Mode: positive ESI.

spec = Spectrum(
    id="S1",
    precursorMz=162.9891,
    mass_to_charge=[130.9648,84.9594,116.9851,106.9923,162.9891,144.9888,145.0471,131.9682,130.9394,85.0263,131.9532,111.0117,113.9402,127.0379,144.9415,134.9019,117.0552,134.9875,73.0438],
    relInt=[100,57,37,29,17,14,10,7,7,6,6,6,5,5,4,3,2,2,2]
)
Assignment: Likely inorganic or metal-containing ion. RT 150 s.

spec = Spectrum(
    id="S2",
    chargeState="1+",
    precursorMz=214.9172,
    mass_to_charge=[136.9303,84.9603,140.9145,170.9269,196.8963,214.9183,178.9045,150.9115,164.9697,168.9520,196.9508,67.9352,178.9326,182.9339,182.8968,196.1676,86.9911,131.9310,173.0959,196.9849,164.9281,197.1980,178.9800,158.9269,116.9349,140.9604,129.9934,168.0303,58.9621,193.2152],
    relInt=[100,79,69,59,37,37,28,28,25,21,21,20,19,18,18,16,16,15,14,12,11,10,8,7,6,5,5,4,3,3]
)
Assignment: Likely inorganic or metal-containing ion. A better scan would help confirm this. RT 155 s.

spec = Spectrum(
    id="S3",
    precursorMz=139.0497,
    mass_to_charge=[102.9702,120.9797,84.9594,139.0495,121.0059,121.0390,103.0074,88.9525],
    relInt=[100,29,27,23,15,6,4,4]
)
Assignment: Tentative composition C6H7N2O2+. A better scan would help confirm this. Some main peaks are unassigned, so the spectrum may be mixed. RT 156 s.

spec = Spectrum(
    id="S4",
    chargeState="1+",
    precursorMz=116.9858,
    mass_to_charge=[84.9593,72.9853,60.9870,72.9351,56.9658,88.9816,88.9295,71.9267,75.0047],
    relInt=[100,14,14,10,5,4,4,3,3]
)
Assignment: Likely inorganic or metal-containing ion. RT 156 s.

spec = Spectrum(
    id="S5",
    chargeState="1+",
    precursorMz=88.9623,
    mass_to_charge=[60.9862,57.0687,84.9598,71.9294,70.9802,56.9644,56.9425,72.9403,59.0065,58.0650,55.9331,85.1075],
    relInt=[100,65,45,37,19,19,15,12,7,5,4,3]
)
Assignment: Likely inorganic or metal-containing ion. RT 172 s.

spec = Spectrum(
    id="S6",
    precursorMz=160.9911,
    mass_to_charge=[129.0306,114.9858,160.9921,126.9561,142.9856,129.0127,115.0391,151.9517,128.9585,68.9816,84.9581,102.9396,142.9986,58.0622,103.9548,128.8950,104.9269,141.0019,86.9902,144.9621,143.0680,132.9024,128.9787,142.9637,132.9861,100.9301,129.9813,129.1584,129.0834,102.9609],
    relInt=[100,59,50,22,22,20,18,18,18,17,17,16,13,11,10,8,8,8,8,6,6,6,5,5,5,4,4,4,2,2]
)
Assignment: Mass differences fit CH2O2 to 114.9858. RT 172 s.

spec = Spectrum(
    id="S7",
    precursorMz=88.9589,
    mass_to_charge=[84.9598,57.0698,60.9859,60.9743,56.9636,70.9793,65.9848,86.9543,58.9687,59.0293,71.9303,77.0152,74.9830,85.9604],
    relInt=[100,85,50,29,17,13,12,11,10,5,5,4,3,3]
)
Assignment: Likely inorganic or metal-containing ion. RT 178 s.

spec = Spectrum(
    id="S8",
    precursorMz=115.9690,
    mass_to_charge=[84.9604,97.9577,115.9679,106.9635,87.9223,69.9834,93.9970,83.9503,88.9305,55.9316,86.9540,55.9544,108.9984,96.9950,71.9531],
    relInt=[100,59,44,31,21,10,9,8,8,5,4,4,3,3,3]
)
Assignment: Likely inorganic or metal-containing ion. RT 186 s.

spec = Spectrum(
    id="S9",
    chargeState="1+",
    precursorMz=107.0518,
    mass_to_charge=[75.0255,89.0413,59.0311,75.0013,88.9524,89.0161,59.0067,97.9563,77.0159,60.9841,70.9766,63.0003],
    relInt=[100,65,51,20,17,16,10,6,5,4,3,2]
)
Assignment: Tentative composition C4H11OS+. RT 189 s.
Chance of each structure for C4H10OS [M+H]+: Methionol, CSCCCO: 35% | none of these: 65%

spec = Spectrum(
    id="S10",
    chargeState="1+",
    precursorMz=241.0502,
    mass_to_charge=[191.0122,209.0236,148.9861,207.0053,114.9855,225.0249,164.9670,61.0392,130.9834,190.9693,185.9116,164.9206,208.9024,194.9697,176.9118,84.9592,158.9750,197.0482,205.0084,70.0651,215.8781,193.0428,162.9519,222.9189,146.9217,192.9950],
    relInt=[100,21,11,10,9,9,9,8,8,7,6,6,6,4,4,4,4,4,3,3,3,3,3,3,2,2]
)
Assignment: Formula candidates: C6H13N2O6S+, score 0.11. Mass differences fit CH4O to 209.0236. RT 190 s.

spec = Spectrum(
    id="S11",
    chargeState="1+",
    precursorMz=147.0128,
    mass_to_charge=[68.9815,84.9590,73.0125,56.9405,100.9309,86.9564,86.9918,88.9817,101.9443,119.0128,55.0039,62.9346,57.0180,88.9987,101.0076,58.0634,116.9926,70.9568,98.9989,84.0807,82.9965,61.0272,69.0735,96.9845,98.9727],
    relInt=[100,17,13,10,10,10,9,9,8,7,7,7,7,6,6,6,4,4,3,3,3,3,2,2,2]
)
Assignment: Likely inorganic or metal-containing ion. RT 193 s.

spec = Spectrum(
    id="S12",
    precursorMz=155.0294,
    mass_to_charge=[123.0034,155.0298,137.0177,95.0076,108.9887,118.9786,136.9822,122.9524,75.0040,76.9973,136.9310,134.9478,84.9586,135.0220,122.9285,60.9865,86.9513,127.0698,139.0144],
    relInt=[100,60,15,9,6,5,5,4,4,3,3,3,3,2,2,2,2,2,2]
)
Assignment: Mass differences fit H2O to 137.0177, CH4O to 123.0034. RT 213 s.

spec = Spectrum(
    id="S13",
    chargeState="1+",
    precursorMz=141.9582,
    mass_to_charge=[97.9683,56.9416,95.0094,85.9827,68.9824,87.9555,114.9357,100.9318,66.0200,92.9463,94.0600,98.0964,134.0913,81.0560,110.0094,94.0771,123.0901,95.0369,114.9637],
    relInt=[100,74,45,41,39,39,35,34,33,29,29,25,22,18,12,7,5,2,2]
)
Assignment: Mass differences fit CO2 to 97.9683. RT 215 s.

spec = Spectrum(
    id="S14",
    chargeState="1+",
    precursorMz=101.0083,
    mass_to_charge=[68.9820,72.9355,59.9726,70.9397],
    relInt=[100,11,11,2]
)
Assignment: Likely inorganic or metal-containing ion. RT 219 s.

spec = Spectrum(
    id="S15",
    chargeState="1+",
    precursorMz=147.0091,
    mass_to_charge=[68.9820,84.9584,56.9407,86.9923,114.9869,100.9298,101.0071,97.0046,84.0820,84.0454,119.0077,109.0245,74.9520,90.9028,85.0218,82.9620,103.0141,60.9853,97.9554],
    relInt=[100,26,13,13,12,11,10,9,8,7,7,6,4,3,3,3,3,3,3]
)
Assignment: Small ions: 84.0454 C4H6NO+. RT 221 s.

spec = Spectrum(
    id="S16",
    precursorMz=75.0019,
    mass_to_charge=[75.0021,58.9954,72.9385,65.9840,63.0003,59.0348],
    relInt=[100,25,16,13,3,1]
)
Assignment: Tentative composition CH3N2S+. Another ion of the same compound would help confirm this. RT 235 s.

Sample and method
Mass spectrometer: 6545 Q-TOF LC/MS
Run type: blank
Project: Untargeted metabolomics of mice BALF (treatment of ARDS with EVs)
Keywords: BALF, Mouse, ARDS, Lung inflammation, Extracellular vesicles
